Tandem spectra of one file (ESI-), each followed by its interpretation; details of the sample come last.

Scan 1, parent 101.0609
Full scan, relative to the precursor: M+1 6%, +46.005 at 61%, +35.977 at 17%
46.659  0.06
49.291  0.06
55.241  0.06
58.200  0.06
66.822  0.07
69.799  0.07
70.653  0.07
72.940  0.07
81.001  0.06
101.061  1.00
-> The ion is C5H9O2-. A better scan would help confirm this. tR 19.3 min. CE 77.

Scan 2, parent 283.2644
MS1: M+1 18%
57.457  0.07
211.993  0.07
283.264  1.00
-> The ion is C18H35O2-. A better scan would help confirm this. tR 19.3 min. CE 77.

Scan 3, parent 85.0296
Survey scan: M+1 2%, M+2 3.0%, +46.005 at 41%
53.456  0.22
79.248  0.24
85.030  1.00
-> Ion formula probably C4H5O2-. A better scan would help confirm this. tR 19.4 min. CE 77.

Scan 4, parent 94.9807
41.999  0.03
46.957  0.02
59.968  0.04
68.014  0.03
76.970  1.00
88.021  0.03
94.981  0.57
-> Likely inorganic or metal-containing ion. (p = 0.80). tR 19.4 min. CE 77.

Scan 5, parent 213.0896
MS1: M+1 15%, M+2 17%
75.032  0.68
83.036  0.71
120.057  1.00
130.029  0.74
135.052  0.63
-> C10H9N6-; most likely C10H10N6 as [M-H]-. No structure assigned. A better scan would help confirm this. (p = 0.75). tR 19.4 min. CE 77.
Ranked candidates for C10H10N6 [M-H]-: [2-methyl-6-(1H-pyrrol-2-ylamino)pyrimidin-4-yl]cyanamide, Cc1nc(NC#N)cc(Nc2ccc[nH]2)n1 0.07; parazoanthoxanthin A, Cc1c2nc(N)nc-2ccc2[nH]c(N)nc12 0.03; something else 0.90
Peak assignments: 120.057 C6H6N3- loss of C4H3N3

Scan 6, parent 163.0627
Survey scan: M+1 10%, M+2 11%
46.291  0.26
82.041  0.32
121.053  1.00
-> C7H7N4O-; most likely C7H8N4O as [M-H]-. No structure assigned. (p = 0.93). tR 19.3 min. CE 77.
Ranked candidates for C7H8N4O [M-H]-: 2,5-dimethyl-1H-[1,2,4]triazolo[1,5-a]pyrimidin-7-one, Cc1cc(=O)n2[nH]c(C)nc2n1 0.07; N-(4-cyano-1-methylpyrazol-5-yl)acetamide, CC(=O)Nc1c(C#N)cnn1C 0.04; CC(=O)Nc1cc(C)nn1C#N (in silico) 0.03; something else 0.86
Peak assignments: 121.053 C5H5N4- loss of C2H2O; 82.041 C3H4N3- loss of C4H3NO

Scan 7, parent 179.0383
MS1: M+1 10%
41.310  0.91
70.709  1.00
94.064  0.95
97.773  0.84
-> Ion formula probably C6H11O4S-. A better scan would help confirm this. Some main peaks are unassigned, so the spectrum may be mixed. tR 19.3 min. CE 77.

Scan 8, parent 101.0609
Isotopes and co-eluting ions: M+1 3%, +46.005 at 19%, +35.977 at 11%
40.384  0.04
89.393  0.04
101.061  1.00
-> The ion is C5H9O2-. A better scan would help confirm this. tR 19.4 min. CE 77.

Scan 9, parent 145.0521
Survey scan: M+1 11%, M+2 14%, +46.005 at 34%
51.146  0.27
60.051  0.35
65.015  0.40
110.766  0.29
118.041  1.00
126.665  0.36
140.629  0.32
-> C7H5N4-; most likely C7H6N4 as [M-H]-. No structure assigned. Some main peaks are unassigned, so the spectrum may be mixed. tR 19.3 min. CE 77.

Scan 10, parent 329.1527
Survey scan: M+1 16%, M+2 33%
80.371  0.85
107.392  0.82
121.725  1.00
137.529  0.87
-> Ion formula probably C17H26ClO4-. A better scan would help confirm this. Some main peaks are unassigned, so the spectrum may be mixed. tR 19.4 min. CE 77.

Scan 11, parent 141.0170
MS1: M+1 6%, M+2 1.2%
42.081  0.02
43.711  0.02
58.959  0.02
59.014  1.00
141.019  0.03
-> Ion formula probably C4H6NaO4-. Another ion of the same compound would help confirm this. (p = 0.85). tR 19.3 min. CE 77.
Peak assignments: 59.014 C2H3O2- loss of C2H3NaO2

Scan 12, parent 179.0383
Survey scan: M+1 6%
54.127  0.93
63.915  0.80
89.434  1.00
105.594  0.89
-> Ion formula probably C6H11O4S-. A better scan would help confirm this. Some main peaks are unassigned, so the spectrum may be mixed. tR 19.4 min. CE 77.

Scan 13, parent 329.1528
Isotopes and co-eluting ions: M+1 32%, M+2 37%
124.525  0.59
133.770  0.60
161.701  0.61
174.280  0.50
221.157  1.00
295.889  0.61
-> Ion formula probably C17H26ClO4-. A better scan would help confirm this. Some main peaks are unassigned, so the spectrum may be mixed. tR 19.3 min. CE 77.

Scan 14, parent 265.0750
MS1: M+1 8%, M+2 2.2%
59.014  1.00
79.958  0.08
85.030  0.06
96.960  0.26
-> The ion is C10H17O6S-. A better scan would help confirm this. (p = 0.93). tR 19.4 min. CE 77.
Peak assignments: 96.960 HO4S-; 85.030 C4H5O2-; 59.014 C2H3O2-

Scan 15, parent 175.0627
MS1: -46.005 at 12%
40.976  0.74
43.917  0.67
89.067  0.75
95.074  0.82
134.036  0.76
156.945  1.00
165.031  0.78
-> Ion formula probably C8H7N4O-. A better scan would help confirm this. Some main peaks are unassigned, so the spectrum may be mixed. tR 19.3 min. CE 77.

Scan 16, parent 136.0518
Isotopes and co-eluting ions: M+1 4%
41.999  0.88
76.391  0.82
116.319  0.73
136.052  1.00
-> The ion is C6H6N3O-. A better scan would help confirm this. tR 19.3 min. CE 77.

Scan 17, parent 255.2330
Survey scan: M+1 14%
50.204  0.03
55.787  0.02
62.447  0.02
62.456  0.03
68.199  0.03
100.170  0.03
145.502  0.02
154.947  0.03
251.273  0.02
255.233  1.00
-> The ion is C16H31O2-. A better scan would help confirm this. tR 19.4 min. CE 77.

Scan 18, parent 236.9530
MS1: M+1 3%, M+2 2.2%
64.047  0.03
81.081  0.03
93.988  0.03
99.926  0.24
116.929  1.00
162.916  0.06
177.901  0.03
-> Likely inorganic or metal-containing ion. A better scan would help confirm this. (p = 0.78). tR 19.4 min. CE 77.

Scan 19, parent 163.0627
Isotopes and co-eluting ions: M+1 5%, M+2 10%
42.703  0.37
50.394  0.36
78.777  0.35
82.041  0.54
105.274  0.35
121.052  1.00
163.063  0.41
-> C7H7N4O-; most likely C7H8N4O as [M-H]-. No structure assigned. (p = 0.93). tR 19.3 min. CE 77.
Ranked candidates for C7H8N4O [M-H]-: 2,5-dimethyl-1H-[1,2,4]triazolo[1,5-a]pyrimidin-7-one, Cc1cc(=O)n2[nH]c(C)nc2n1 0.07; N-(4-cyano-1-methylpyrazol-5-yl)acetamide, CC(=O)Nc1c(C#N)cnn1C 0.04; CC(=O)Nc1cc(C)nn1C#N (in silico) 0.03; something else 0.86
Peak assignments: 163.063 precursor; 121.052 C5H5N4- loss of C2H2O; 82.041 C3H4N3- loss of C4H3NO

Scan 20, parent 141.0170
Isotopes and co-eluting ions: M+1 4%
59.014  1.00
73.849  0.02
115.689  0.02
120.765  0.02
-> Ion formula probably C4H6NaO4-. Another ion of the same compound would help confirm this. (p = 0.86). tR 19.3 min. CE 77.
Peak assignments: 59.014 C2H3O2- loss of C2H3NaO2

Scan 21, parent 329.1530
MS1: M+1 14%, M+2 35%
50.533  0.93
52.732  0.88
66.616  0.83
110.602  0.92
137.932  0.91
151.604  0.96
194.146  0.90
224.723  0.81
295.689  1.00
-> Ion formula probably C17H26ClO4-. A better scan would help confirm this. Some main peaks are unassigned, so the spectrum may be mixed. tR 19.4 min. CE 77.

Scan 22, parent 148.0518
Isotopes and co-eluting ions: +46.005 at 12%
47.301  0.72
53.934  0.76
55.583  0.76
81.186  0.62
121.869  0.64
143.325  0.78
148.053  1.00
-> The ion is C7H6N3O-. A better scan would help confirm this. Some main peaks are unassigned, so the spectrum may be mixed. tR 19.3 min. CE 77.

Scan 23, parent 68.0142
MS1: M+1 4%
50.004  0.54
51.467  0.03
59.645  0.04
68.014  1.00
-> C3H2NO-; most likely C3H3NO as [M-H]-. No structure assigned. A better scan would help confirm this. (p = 0.90). tR 19.3 min. CE 77.
Ranked candidates for C3H3NO [M-H]-: Propiolamide, C#CC(N)=O 0.09; 3-oxopropanenitrile, N#CCC=O 0.07; 2-aminocycloprop-2-en-1-one, Nc1cc1=O 0.06; Acetyl cyanide, CC(=O)C#N 0.05; something else 0.73
Peak assignments: 68.014 precursor; 50.004 C3N- loss of H2O

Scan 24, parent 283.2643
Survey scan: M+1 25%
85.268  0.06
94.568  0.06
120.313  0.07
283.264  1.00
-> The ion is C18H35O2-. A better scan would help confirm this. tR 19.4 min. CE 77.

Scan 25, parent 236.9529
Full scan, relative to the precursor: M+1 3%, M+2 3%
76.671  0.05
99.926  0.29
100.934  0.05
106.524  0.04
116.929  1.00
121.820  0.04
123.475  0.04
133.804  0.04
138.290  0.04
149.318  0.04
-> Likely inorganic or metal-containing ion. A better scan would help confirm this. (p = 0.78). tR 19.4 min. CE 77.

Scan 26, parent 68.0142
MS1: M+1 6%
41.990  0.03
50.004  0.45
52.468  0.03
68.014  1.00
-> C3H2NO-; most likely C3H3NO as [M-H]-. No structure assigned. (p = 0.90). tR 19.4 min. CE 77.
Peak assignments: 68.014 precursor; 50.004 C3N- loss of H2O

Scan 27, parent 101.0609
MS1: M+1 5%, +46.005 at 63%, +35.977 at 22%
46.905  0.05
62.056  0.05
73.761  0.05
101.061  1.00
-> Ion formula probably C5H9O2-. A better scan would help confirm this. tR 19.4 min. CE 77.

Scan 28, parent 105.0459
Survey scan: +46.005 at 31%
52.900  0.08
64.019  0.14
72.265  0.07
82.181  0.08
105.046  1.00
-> The ion is C6H5N2-. A better scan would help confirm this. tR 19.3 min. CE 77.

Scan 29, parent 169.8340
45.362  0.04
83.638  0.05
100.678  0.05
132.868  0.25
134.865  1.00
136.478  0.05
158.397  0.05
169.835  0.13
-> Likely inorganic or metal-containing ion. A better scan would help confirm this. (p = 0.78). tR 19.3 min. CE 77.

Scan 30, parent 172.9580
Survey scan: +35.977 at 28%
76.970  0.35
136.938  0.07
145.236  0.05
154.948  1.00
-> Ion formula probably C2H5O5S2-. A better scan would help confirm this. (p = 0.70). tR 19.4 min. CE 77.
Peak assignments: 154.948 C2H3O4S2- loss of H2O; 136.938 C2HO3S2- loss of 2 H2O; 76.970 CHO2S- loss of CH4O3S

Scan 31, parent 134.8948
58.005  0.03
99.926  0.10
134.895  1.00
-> Likely inorganic or metal-containing ion. A better scan would help confirm this. (p = 0.78) The spectrum may be mixed. tR 19.4 min. CE 77.

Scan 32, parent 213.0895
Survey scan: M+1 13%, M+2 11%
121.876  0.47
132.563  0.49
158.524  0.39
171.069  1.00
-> Ion formula probably C10H9N6-. A better scan would help confirm this. tR 19.3 min. CE 77.

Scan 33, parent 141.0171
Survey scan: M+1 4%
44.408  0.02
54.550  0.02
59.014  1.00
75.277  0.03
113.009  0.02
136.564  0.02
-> Ion formula probably C4H6NaO4-. Another ion of the same compound would help confirm this. (p = 0.86). tR 19.4 min. CE 77.
Peak assignments: 59.014 C2H3O2- loss of C2H3NaO2

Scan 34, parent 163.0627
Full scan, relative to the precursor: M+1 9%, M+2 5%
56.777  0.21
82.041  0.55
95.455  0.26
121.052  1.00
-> C7H7N4O-; most likely C7H8N4O as [M-H]-. No structure assigned. (p = 0.93). tR 19.4 min. CE 77.
Ranked candidates for C7H8N4O [M-H]-: 2,5-dimethyl-1H-[1,2,4]triazolo[1,5-a]pyrimidin-7-one, Cc1cc(=O)n2[nH]c(C)nc2n1 0.07; N-(4-cyano-1-methylpyrazol-5-yl)acetamide, CC(=O)Nc1c(C#N)cnn1C 0.04; CC(=O)Nc1cc(C)nn1C#N (in silico) 0.03; something else 0.86
Peak assignments: 121.052 C5H5N4- loss of C2H2O; 82.041 C3H4N3- loss of C4H3NO

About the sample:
Mass spectrometer: Thermo Orbitrap Exploris 240
Run type: pooled QC
Run details: material: Bacterial cells
Project: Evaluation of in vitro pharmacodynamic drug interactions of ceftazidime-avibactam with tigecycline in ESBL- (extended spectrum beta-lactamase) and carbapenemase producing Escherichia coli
